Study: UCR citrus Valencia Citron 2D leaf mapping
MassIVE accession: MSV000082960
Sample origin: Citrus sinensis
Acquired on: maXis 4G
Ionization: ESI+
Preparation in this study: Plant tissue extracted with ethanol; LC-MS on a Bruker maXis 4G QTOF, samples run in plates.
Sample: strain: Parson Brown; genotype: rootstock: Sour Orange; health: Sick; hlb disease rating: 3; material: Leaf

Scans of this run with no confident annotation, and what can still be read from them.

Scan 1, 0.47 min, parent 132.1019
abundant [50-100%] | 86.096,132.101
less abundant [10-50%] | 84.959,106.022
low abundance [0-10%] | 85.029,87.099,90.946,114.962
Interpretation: C6H14NO2+; most likely C6H13NO2 as [M+H]+. No structure assigned. Class: Carboxylic acids and derivatives. A better scan would help confirm this. Estimated probability 0.91.
Assigned peaks: 132.101 precursor; 86.096 C5H12N+ (loss of CH2O2)
Chance of each structure for C6H13NO2 [M+H]+: Isoleucine, CCC(C)C(N)C(=O)O (0.18); Leucine, CC(C)CC(N)C(=O)O (0.04); other (0.78)

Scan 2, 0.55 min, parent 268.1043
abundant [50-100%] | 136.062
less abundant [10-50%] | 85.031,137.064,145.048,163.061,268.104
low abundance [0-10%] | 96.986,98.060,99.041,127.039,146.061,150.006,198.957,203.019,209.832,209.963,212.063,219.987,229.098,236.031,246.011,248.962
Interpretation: [M+H]+ of C10H13N5O4; a weak lead is Adenosine, Nc1ncnc2c1ncn2C1OC(CO)C(O)C1O or something close to it. A better scan would help confirm this. Estimated probability 0.51.
Assigned peaks: 268.104 precursor; 163.061 C7H7N4O+; 136.062 C5H6N5+; 127.039 C6H7O3+
Chance of each structure for C10H13N5O4 [M+H]+: Adenosine, Nc1ncnc2c1ncn2C1OC(CO)C(O)C1O (0.23); 2-(hydroxymethyl)-5-(2-imino-1H-purin-9-yl)oxolane-3,4-diol, N=c1nc2c(c[nH]1)ncn2C1OC(CO)C(O)C1O (0.06); 2-(6-aminopurin-9-yl)-5-(hydroxymethyl)oxolane-2,4-diol, Nc1ncnc2c1ncn2C1(O)CC(O)C(CO)O1 (0.04); Nc1nncc2c1ncn2C1OC(CO)C(O)C1O (0.03); other (0.64)

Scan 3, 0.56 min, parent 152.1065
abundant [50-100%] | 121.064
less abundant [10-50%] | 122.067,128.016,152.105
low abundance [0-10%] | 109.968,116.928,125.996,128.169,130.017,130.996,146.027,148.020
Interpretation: Composition C9H14NO+; not identified further. A better scan would help confirm this. Estimated probability 0.98.
Assigned peaks: 121.064 C8H9O+ (loss of CH5N)

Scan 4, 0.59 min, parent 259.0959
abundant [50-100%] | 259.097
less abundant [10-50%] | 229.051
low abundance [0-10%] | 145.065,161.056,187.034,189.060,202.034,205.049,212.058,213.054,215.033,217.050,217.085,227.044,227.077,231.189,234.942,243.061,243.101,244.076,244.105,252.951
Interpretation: Composition C15H15O4+; not identified further.

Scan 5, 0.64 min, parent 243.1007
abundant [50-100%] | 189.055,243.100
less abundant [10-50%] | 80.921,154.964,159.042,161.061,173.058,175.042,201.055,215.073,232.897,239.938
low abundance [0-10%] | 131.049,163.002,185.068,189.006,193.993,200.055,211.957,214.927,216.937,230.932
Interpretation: Composition C15H15O3+; not identified further.

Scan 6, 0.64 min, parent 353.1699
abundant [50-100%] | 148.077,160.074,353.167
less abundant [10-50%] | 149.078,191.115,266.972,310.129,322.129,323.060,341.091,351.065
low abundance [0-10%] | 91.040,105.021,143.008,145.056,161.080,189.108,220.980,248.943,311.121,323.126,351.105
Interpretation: [M+H]+ of C17H24N2O6; a weak lead is CNCCc1c[nH]c2ccc(OC3OC(CO)C(O)C(O)C3O)cc12 or something close to it. A better scan would help confirm this. Estimated probability 0.58.
Assigned peaks: 353.167 precursor; 323.126 C15H19N2O6+ (loss of C2H6); 322.129 C16H20NO6+ (loss of CH5N); 311.121 C14H19N2O6+ (loss of C3H6); 310.129 C15H20NO6+ (loss of C2H5N); 161.080 C7H13O4+; 148.077 C9H10NO+; 143.008 C4H3N2O4+; 91.040 C3H7O3+
Chance of each structure for C17H24N2O6 [M+H]+: CNCCc1c[nH]c2ccc(OC3OC(CO)C(O)C(O)C3O)cc12 (0.58); CNCCc1c[nH]c2cc(OC3OC(CO)C(O)C(O)C3O)ccc12 (in silico) (0.03); other (0.39)

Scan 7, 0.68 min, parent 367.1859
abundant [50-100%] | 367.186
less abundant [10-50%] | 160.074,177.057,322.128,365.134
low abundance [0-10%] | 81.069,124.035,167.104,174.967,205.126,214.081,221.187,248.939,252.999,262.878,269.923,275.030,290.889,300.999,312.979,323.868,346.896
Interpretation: C18H27N2O6+; most likely C18H26N2O6 as [M+H]+. No structure assigned. A better scan would help confirm this. Estimated probability 0.93.
Assigned peaks: 367.186 precursor; 322.128 C16H20NO6+ (loss of C2H7N); 167.104 C5H15N2O4+; 160.074 C10H10NO+; 81.069 C6H9+
Chance of each structure for C18H26N2O6 [M+H]+: CN(C)CCc1c[nH]c2ccc(OC3OC(CO)C(O)C(O)C3O)cc12 (0.48); CN(C)CCc1c[nH]c2cc(OC3OC(CO)C(O)C(O)C3O)ccc12 (0.17); other (0.35)

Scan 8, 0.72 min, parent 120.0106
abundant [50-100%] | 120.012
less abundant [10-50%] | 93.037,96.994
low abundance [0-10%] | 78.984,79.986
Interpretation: Tentative composition C3H6NO2S+. A better scan would help confirm this.

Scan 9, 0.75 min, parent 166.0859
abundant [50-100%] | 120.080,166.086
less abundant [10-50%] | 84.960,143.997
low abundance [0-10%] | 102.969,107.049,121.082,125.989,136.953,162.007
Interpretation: C9H11NO2, seen as [M+H]+; assigned to Phenylalanine, NC(Cc1ccccc1)C(=O)O. Class: Carboxylic acids and derivatives. A better scan would help confirm this. Estimated probability 0.91.
Assigned peaks: 166.086 precursor; 120.080 C8H10N+ phenylalanine immonium; 107.049 C7H7O+ (loss of C2H5NO)
Chance of each structure for C9H11NO2 [M+H]+: Phenylalanine, NC(Cc1ccccc1)C(=O)O (0.91); other (0.09)

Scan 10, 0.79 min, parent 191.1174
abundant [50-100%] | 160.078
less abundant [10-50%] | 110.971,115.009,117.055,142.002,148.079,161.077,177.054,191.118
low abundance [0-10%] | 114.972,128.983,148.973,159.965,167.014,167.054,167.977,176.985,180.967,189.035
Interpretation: C11H15N2O+; most likely C11H14N2O as [M+H]+. No structure assigned. Some main peaks are unassigned, so the spectrum may be mixed.

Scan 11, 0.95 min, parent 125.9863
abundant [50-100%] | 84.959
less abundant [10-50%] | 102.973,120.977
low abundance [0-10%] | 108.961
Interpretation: Reads as calcium adduct ion (CaC3H4NO2+). Estimated probability 0.65.

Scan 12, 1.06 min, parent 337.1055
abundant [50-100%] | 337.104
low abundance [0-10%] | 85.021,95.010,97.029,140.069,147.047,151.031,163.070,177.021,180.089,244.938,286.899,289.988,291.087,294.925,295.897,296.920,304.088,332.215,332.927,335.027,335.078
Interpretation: Tentative composition C18H18NaO5+. Another ion of the same compound would help confirm this.

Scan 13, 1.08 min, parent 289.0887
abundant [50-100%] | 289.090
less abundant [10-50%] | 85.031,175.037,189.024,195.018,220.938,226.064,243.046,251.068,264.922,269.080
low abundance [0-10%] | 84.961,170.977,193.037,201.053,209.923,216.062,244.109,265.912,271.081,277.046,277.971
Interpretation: Precursor loses HF to 269.080, C2H6O to 243.046.

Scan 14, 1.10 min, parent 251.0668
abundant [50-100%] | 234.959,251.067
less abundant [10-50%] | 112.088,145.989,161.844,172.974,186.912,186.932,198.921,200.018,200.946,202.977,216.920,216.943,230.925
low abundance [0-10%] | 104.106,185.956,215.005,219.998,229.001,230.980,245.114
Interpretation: Composition C14H12NaO3+; not identified further. Another ion of the same compound would help confirm this. Some main peaks are unassigned, so the spectrum may be mixed.

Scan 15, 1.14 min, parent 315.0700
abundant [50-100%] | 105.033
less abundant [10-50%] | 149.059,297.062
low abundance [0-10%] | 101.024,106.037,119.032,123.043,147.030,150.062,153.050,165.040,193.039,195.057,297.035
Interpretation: Tentatively 2-benzoyloxy-3,4,5-trihydroxyhexanedioic acid, O=C(OC(C(=O)O)C(O)C(O)C(O)C(=O)O)c1ccccc1 (C13H14O9, [M+H]+). Estimated probability 0.62.
Assigned peaks: 297.062 C13H13O8+ (loss of H2O); 165.040 C5H9O6+; 149.059 C9H9O2+; 147.030 C5H7O5+; 123.043 C7H7O2+; 105.033 C7H5O+; 101.024 C4H5O3+
Chance of each structure for C13H14O9 [M+H]+: 2-benzoyloxy-3,4,5-trihydroxyhexanedioic acid, O=C(OC(C(=O)O)C(O)C(O)C(O)C(=O)O)c1ccccc1 (0.62); other (0.38)

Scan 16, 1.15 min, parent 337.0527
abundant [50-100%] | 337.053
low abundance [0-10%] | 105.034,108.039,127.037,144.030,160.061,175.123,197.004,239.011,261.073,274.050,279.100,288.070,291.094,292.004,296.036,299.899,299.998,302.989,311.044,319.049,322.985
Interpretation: Composition C13H14NaO9+; not identified further. Another ion of the same compound would help confirm this.

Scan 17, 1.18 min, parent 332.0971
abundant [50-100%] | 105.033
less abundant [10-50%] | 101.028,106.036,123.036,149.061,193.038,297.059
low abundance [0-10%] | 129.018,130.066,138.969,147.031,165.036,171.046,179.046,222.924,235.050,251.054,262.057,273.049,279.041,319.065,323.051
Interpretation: C13H18NO9+; most likely C13H14O9 as [M+NH4]+. No structure assigned. A better scan would help confirm this. Estimated probability 0.93.
Assigned peaks: 297.059 C13H13O8+ (loss of H2O + NH3); 262.057 C9H12NO8+ (loss of C4H6O); 251.054 C12H11O6+ (loss of CH7NO3); 149.061 C9H9O2+; 129.018 C5H5O4+; 105.033 C7H5O+
Chance of each structure for C13H14O9 [M+NH4]+: 2-benzoyloxy-3,4,5-trihydroxyhexanedioic acid, O=C(OC(C(=O)O)C(O)C(O)C(O)C(=O)O)c1ccccc1 (0.45); O=C(OC(C(O)C(=O)O)C(O)C(O)C(=O)O)c1ccccc1 (in silico) (0.04); other (0.51)

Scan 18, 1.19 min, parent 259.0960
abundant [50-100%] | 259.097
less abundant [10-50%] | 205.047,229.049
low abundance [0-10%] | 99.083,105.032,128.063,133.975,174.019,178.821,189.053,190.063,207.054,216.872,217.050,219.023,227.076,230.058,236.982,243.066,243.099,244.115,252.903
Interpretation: Candidate ion formulas, none certain: C15H15O4+ (43% of fragment height). Top candidate: [M+H]+ of C15H14O4. Assuming C15H15O4+: fragments: 243.066 C14H11O4+, 229.049 C13H9O4+, 217.050 C12H9O4+, 189.053 C11H9O3+, 105.032 C7H5O+. Precursor loses C3H6 to 217.050.

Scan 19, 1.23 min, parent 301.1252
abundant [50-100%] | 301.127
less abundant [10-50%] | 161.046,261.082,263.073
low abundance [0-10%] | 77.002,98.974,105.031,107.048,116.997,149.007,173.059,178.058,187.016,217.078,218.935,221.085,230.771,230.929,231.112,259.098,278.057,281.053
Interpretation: Tentative composition C14H21O7+. A better scan would help confirm this.

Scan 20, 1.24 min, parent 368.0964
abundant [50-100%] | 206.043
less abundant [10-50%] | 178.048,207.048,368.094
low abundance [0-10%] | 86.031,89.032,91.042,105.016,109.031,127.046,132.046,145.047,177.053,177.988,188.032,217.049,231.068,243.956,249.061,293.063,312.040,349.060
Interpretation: C16H18NO9+; most likely C16H17NO9 as [M+H]+. No structure assigned. A better scan would help confirm this. Estimated probability 0.93.
Assigned peaks: 368.094 precursor; 293.063 C14H13O7+ (loss of C2H5NO2); 249.061 C9H13O8+; 217.049 C12H9O4+; 206.043 C10H8NO4+; 188.032 C10H6NO3+; 178.048 C9H8NO3+; 177.053 C10H9O3+; 132.046 C8H6NO+
Chance of each structure for C16H17NO9 [M+H]+: Xanthurenate-8-O-glucoside, O=C(O)c1cc(O)c2cccc(OC3OC(CO)C(O)C(O)C3O)c2n1 (0.17); O=C(O)c1cc(OC2OC(CO)C(O)C(O)C2O)c2cccc(O)c2n1 (0.03); other (0.80)

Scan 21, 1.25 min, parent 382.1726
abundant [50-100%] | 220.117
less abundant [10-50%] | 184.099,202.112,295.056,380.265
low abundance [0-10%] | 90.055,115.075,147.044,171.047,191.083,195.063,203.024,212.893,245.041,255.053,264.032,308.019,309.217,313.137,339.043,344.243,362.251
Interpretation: [M+H]+ of C16H23N5O6; a weak lead is Zeatin-o-glucoside, CC(=CCNc1ncnc2nc[nH]c12)COC1OC(CO)C(O)C(O)C1O or something close to it. Estimated probability 0.57.
Assigned peaks: 313.137 C14H21N2O6+ (loss of C2H3N3); 147.044 C9H7O2+; 115.075 C6H11O2+; 90.055 C3H8NO2+
Chance of each structure for C16H23N5O6 [M+H]+: Zeatin-o-glucoside, CC(=CCNc1ncnc2nc[nH]c12)COC1OC(CO)C(O)C(O)C1O (0.57); other (0.43)

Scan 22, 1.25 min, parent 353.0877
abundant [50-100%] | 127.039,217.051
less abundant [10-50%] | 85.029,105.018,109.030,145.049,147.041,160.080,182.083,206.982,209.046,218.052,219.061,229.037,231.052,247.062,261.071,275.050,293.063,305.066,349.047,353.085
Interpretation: Tentative composition C16H17O9+. A better scan would help confirm this. Estimated probability 0.73.
Assigned peaks: 353.085 precursor; 305.066 C15H13O7+ (loss of CH4O2); 293.063 C14H13O7+ (loss of C2H4O2); 247.062 C13H11O5+; 217.051 C12H9O4+; 209.046 C10H9O5+; 145.049 C6H9O4+; 127.039 C6H7O3+; 105.018 C3H5O4+; 85.029 C4H5O2+
